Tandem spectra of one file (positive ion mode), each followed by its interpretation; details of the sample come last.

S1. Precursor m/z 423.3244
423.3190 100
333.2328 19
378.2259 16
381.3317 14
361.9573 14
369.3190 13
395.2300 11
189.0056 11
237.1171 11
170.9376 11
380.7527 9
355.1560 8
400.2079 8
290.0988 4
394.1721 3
Ion formula probably C27H44NaO2+. Another ion of the same compound would help confirm this. Retention time: 490 s.

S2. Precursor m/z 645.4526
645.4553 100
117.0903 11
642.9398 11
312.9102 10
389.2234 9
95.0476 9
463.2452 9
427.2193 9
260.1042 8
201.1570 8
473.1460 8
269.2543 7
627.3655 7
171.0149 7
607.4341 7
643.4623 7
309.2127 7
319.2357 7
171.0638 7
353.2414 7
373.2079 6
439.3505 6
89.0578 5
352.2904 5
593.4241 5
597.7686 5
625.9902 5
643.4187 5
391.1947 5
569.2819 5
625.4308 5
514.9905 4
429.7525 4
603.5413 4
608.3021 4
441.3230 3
Ion formula probably C33H66NaO10+. Another ion of the same compound would help confirm this. Retention time: 473 s.

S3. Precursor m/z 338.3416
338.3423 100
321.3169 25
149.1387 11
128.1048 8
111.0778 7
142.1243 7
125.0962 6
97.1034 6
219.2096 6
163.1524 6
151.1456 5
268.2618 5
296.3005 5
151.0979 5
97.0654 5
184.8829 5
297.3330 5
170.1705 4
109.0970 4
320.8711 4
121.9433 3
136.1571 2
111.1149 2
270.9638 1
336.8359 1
Likely formula C22H43NO ([M+H]+, ion C22H44NO+). Retention time: 506 s.

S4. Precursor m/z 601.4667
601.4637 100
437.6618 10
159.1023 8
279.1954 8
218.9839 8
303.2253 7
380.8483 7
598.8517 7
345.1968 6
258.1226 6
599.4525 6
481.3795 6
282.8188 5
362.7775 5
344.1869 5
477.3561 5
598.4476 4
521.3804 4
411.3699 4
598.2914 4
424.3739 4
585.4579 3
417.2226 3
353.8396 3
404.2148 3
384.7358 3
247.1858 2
Ion formula probably C32H66NaO8+. Another ion of the same compound would help confirm this. Retention time: 513 s.

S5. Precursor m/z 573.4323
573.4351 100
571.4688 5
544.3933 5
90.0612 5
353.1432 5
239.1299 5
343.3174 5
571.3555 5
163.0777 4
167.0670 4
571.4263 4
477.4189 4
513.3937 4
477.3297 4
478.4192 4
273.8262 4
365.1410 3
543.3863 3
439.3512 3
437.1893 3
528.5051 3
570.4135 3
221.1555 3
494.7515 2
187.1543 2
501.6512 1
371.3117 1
Ion formula C30H62NaO8+; adduct and structure open. Another ion of the same compound would help confirm this. Retention time: 475 s.

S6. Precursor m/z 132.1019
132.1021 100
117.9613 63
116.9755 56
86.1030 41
Ion formula C6H14NO2+; adduct and structure open. Some main peaks are unassigned, so the spectrum may be mixed. Retention time: 509 s.

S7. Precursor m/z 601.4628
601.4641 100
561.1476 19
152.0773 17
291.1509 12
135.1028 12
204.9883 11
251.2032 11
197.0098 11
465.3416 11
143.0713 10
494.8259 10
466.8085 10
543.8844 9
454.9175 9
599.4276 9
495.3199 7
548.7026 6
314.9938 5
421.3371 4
Ion formula probably C32H66NaO8+. Another ion of the same compound would help confirm this. Retention time: 508 s.

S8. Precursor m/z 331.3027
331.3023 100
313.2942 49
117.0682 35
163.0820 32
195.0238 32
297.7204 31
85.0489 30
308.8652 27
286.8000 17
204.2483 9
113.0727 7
Neutral losses: H2O to 313.2942. Small ions: 113.0727 C5H9N2O+. Retention time: 475 s.

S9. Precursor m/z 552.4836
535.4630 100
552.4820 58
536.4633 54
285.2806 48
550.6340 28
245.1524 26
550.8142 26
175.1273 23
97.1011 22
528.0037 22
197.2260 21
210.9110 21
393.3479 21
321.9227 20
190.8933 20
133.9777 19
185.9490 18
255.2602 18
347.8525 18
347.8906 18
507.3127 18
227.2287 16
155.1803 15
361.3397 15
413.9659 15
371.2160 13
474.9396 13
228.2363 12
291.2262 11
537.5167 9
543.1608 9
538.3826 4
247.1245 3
Ion formula probably C30H66NO7+. A better scan would help confirm this. Retention time: 506 s.

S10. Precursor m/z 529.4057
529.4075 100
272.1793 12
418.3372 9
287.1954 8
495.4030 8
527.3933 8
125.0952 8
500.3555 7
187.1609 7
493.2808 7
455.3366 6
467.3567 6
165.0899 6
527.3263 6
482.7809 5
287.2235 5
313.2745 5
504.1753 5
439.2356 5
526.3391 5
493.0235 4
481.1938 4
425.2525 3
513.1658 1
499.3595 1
Ion formula C28H58NaO7+; adduct and structure open. Another ion of the same compound would help confirm this. Retention time: 475 s.

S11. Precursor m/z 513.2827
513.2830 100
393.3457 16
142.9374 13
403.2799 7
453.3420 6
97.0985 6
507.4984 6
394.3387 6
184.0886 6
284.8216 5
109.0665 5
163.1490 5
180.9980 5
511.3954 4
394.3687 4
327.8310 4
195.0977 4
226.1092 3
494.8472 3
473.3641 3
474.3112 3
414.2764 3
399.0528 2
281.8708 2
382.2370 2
Small ions: 163.1490 C12H19+, 109.0665 C7H9O+. Retention time: 483 s.

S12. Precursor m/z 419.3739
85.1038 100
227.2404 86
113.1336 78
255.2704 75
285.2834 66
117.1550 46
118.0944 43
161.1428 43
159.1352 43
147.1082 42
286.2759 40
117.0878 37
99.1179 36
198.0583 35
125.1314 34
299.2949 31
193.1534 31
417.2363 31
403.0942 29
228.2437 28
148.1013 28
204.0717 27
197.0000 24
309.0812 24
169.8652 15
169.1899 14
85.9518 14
Small ions: 125.1314 C9H17+, 113.1336 C8H17+, 99.1179 C7H15+. Retention time: 480 s.

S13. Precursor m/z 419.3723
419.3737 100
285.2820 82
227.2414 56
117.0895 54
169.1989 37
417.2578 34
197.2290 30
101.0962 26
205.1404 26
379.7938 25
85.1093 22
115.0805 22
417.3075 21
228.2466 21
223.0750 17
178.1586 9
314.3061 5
Ion formula C24H51O5+; adduct and structure open. A better scan would help confirm this. Retention time: 478 s.

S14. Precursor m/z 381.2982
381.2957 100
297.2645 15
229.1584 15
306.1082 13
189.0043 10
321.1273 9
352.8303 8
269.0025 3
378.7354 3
Ion formula probably C21H42NaO4+. Another ion of the same compound would help confirm this. Retention time: 472 s.

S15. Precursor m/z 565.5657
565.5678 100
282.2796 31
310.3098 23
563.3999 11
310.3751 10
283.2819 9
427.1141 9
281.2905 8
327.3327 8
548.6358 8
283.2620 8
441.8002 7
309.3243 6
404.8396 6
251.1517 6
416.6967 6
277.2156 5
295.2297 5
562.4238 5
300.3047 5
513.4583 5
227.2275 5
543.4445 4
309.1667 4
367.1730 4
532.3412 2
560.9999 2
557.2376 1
Ion formula C36H73N2O2+; adduct and structure open. A better scan would help confirm this. Retention time: 512 s.

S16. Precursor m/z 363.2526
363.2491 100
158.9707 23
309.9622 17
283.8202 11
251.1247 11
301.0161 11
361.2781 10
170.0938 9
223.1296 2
Ion formula probably C22H35O4+. A better scan would help confirm this. Retention time: 481 s.

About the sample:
Source: Homo sapiens
MS platform: maXis
Sample metadata: material: facial skin swab; method: C18 reverse phase, ESI positive, maXis; extract: ethanol-water 1:1; clinical group: healthy
Title: Shiseido skin samples
